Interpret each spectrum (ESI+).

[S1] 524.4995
* 238.2524, 153 = C16H32N+
* 250.2504, 677 = C17H32N+
* 251.2518, 179
* 252.2626, 125
* 253.2701, 54
* 264.2665, 999 = C18H34N+
* 265.2689, 277
* 268.2655, 59 = C17H34NO+
* 282.2738, 197
* 522.5943, 138
ID: Ion C33H66NO3+, likely [M+H]+ of C33H65NO3; structure open. Class: Sphingolipids. This scan alone may not settle the call. Observed at 10.2 min.

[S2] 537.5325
* 193.0219, 42
* 209.1385, 41
* 219.1299, 43
* 281.2958, 169 = C18H37N2+
* 282.2374, 49
* 282.2780, 999 = C18H36NO+
* 283.2819, 124
* 299.3034, 236 = C18H39N2O+
* 300.3083, 69
* 310.3148, 72
ID: Ion C34H69N2O2+, likely [M+H]+ of C34H68N2O2; structure open. This scan alone may not settle the call. Observed at 11.2 min.
Structure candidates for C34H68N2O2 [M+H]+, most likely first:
  N-[2-(hexadecanoylamino)ethyl]hexadecanamide, CCCCCCCCCCCCCCCC(=O)NCCNC(=O)CCCCCCCCCCCCCCC: 0.45
  not listed: 0.55

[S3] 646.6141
* 232.1316, 103
* 250.2452, 81
* 262.2459, 69
* 264.2667, 999 = C18H34N+
* 265.2717, 289
* 280.2663, 56
* 282.2787, 377 = C18H36NO+
* 283.2824, 68
* 553.2201, 54
* 644.6262, 77
ID: Ion C42H80NO3+, likely [M+H]+ of C42H79NO3; structure open. Class: Sphingolipids. This scan alone may not settle the call. Observed at 12.0 min.

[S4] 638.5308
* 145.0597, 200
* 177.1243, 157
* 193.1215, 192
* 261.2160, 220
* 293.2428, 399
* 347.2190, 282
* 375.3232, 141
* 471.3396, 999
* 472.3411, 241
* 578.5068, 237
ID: Losses from the precursor: C2H4O2 to 578.5068. Observed at 10.0 min.

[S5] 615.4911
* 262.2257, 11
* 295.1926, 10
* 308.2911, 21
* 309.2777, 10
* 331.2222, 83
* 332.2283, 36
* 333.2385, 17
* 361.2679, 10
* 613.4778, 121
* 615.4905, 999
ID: Candidate ion formulas, none certain: C34H67N2O7+ (82% of fragment height). Observed at 10.7 min.

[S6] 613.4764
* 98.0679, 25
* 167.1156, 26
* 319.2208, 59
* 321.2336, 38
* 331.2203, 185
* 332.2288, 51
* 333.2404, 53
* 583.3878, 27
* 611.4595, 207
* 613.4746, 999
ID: Tentative composition C37H66NaO5+. Observed at 10.3 min.

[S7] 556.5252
* 254.2448, 165 = C16H32NO+
* 254.2799, 113
* 266.2811, 657 = C18H36N+
* 267.2859, 113
* 284.2918, 999 = C18H38NO+
* 285.2941, 166
* 520.5060, 340 = C34H66NO2+ (loss of 2 H2O)
* 521.5066, 164
* 538.5141, 763 = C34H68NO3+ (loss of H2O)
* 539.5195, 279
ID: Probably Cer 34:0;O3, C34H69NO4, as [M+H]+. Observed at 10.1 min.

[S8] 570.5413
* 254.2814, 129 = C17H36N+
* 266.2819, 637 = C18H36N+
* 267.2834, 143
* 268.2614, 145 = C17H34NO+
* 284.2922, 999 = C18H38NO+
* 285.2964, 202
* 534.5217, 378 = C35H68NO2+ (loss of 2 H2O)
* 535.5237, 156
* 552.5308, 955 = C35H70NO3+ (loss of H2O)
* 553.5338, 459
ID: A weak lead: Cer 35:0;O3, C35H71NO4, [M+H]+. Observed at 10.3 min.

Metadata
Source: Mus musculus
Acquired on: impact
Study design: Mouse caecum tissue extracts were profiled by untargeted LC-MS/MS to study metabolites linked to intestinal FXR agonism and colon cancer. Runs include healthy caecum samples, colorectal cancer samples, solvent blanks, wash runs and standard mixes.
Sample: material: caecum tissue; health: healthy; extract: methanol-water (1:1); method: C18 RP-UHPLC, Bruker Maxis Impact, positive ESI
Title: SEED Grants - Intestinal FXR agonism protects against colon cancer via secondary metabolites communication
